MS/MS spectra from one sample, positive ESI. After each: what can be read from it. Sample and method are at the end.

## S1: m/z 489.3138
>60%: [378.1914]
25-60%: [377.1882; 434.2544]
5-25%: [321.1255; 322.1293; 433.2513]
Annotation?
The ion is C29H46O4P+. This scan alone may not settle the call. Some main peaks are unassigned, so the spectrum may be mixed. Observed at 31.1 min.

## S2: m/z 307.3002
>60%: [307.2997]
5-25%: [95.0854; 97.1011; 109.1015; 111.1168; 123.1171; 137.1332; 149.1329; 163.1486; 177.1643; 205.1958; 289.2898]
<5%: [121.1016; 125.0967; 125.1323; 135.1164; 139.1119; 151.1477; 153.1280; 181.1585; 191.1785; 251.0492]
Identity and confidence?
The ion is C21H39O+. Observed at 30.3 min.
Peak formulas, by exact mass: 95.0854 C7H11+; 97.1011 C7H13+; 109.1015 C8H13+; 111.1168 C8H15+; 121.1016 C9H13+; 123.1171 C9H15+; 125.0967 C8H13O+; 125.1323 C9H17+; 135.1164 C10H15+; 137.1332 C10H17+; 139.1119 C9H15O+; 149.1329 C11H17+; 151.1477 C11H19+; 153.1280 C10H17O+; 163.1486 C12H19+; 177.1643 C13H21+; 181.1585 C12H21O+; 205.1958 C15H25+; 289.2898 C21H37+; 307.2997 C21H39O+ (precursor)

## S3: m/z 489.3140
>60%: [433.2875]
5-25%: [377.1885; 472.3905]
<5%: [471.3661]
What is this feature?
C29H46O4P+; most likely C29H45O4P as [M+H]+. No structure assigned. This scan alone may not settle the call. Observed at 31.2 min.
Ranked candidates for C29H45O4P [M+H]+: bis(2,4-ditert-butylphenyl) methyl phosphate, COP(=O)(Oc1ccc(C(C)(C)C)cc1C(C)(C)C)Oc1ccc(C(C)(C)C)cc1C(C)(C)C, p=0.33; other, p=0.67
Peak formulas, by exact mass: 377.1885 C21H30O4P+; 433.2875 C26H42O3P+

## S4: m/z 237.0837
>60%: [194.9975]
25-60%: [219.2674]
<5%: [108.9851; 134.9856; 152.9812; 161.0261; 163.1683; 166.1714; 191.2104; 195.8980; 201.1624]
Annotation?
Probably not a sample metabolite as such: calcium adduct ion, CaC8H21O3S+. This scan alone may not settle the call. Observed at 29.7 min.

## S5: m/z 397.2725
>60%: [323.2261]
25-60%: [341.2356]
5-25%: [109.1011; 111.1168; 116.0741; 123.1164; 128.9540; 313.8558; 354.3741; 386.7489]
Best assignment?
Low-mass fragments fit 123.1164 C9H15+, 111.1168 C8H15+, 109.1011 C8H13+. No confident formula. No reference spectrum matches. Observed at 30.8 min.

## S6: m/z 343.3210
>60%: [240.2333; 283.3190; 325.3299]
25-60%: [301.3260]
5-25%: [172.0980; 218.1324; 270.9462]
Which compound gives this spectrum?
Ion formula probably C21H43O3+. This scan alone may not settle the call. Observed at 29.2 min.

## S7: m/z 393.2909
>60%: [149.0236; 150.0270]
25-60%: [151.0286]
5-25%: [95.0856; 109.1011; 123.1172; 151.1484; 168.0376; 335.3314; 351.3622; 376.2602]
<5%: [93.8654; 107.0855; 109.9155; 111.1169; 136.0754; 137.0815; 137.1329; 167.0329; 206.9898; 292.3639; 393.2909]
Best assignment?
Low-mass fragments fit 151.1484 C11H19+, 123.1172 C9H15+, 109.1011 C8H13+, 95.0856 C7H11+. No confident formula. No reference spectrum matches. Observed at 31.9 min.

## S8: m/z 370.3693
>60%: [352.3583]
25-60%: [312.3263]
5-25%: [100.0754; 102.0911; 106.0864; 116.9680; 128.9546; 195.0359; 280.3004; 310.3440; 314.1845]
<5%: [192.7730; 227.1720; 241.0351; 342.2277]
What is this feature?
C23H48NO2+; most likely C23H47NO2 as [M+H]+. No structure assigned. Observed at 30.3 min.
Peak formulas, by exact mass: 100.0754 C5H10NO+; 102.0911 C5H12NO+; 106.0864 C4H12NO2+; 280.3004 C19H38N+; 312.3263 C20H42NO+; 352.3583 C23H46NO+

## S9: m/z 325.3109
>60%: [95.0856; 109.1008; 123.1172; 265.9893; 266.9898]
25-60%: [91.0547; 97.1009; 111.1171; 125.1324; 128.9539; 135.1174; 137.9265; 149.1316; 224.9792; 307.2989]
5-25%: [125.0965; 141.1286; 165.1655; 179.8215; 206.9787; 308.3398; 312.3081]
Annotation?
The ion is C21H41O2+. This scan alone may not settle the call. Observed at 29.6 min.

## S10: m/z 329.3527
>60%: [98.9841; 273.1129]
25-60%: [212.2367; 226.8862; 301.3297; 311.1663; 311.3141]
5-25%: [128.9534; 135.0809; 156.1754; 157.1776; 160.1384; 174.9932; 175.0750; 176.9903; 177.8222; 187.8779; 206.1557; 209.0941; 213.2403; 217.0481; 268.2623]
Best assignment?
Low-mass fragments fit 156.1754 C10H22N+. No confident formula. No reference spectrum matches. Observed at 29.2 min.

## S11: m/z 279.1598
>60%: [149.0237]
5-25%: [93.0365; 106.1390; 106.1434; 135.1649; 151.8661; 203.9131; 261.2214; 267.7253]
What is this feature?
C16H23O4+; most likely C16H22O4 as [M+H]+. No structure assigned. Class: Benzene and substituted derivatives. Observed at 30.8 min.
Ranked candidates for C16H22O4 [M+H]+: Diisobutyl phthalate, CC(C)COC(=O)c1ccccc1C(=O)OCC(C)C, p=0.30; Dibutyl phthalate, CCCCOC(=O)c1ccccc1C(=O)OCCCC, p=0.09; Octyl hydrogen phthalate, CCCCCCCCOC(=O)c1ccccc1C(=O)O, p=0.09; MEHP, CCCCC(CC)COC(=O)c1ccccc1C(=O)O, p=0.06; 2-Methyl butyl propyl phthalate, CCCOC(=O)c1ccccc1C(=O)OCC(C)CC, p=0.05; other, p=0.41
Peak formulas, by exact mass: 149.0237 C8H5O3+

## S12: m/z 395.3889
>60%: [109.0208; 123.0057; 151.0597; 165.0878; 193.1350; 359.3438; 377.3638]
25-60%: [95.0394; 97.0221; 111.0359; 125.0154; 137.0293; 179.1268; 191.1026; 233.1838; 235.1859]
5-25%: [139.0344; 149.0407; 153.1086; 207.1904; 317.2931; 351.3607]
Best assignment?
The ion is C26H51O2+. This scan alone may not settle the call. Some main peaks are unassigned, so the spectrum may be mixed. Observed at 29.3 min.

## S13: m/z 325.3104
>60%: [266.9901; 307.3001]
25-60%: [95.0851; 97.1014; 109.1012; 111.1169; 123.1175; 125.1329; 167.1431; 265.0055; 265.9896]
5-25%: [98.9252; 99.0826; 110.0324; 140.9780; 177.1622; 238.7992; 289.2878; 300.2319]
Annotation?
The ion is C21H41O2+. Observed at 30.6 min.
Peak formulas, by exact mass: 95.0851 C7H11+; 97.1014 C7H13+; 109.1012 C8H13+; 111.1169 C8H15+; 123.1175 C9H15+; 125.1329 C9H17+; 167.1431 C11H19O+; 307.3001 C21H39O+

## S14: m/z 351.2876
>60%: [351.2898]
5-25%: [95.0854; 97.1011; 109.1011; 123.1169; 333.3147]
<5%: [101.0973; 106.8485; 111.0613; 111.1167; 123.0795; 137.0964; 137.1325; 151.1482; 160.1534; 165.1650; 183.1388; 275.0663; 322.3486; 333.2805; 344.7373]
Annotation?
Low-mass fragments fit 151.1482 C11H19+, 137.1325 C10H17+, 137.0964 C9H13O+, 123.1169 C9H15+, 111.1167 C8H15+, 109.1011 C8H13+, 97.1011 C7H13+, 95.0854 C7H11+. No confident formula. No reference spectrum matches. Observed at 31.8 min.

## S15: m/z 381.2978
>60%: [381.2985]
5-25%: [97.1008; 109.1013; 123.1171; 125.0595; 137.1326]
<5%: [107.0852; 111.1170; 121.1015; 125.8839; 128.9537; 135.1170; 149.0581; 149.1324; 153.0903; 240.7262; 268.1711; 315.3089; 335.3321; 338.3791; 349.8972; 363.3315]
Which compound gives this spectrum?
Ion formula probably C21H42NaO4+. Observed at 29.5 min.
Peak formulas, by exact mass: 97.1008 C7H13+; 107.0852 C8H11+; 109.1013 C8H13+; 111.1170 C8H15+; 121.1015 C9H13+; 123.1171 C9H15+; 125.0595 C7H9O2+; 135.1170 C10H15+; 137.1326 C10H17+; 149.1324 C11H17+; 153.0903 C9H13O2+; 381.2985 C21H42NaO4+ (precursor)

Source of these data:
Organism or sample type: Homo sapiens
Acquired on: LTQ Orbitrap Velos
Time: 24 h
Treatment: icMERS-CoV infection
Material: primary lung fibroblasts
Method: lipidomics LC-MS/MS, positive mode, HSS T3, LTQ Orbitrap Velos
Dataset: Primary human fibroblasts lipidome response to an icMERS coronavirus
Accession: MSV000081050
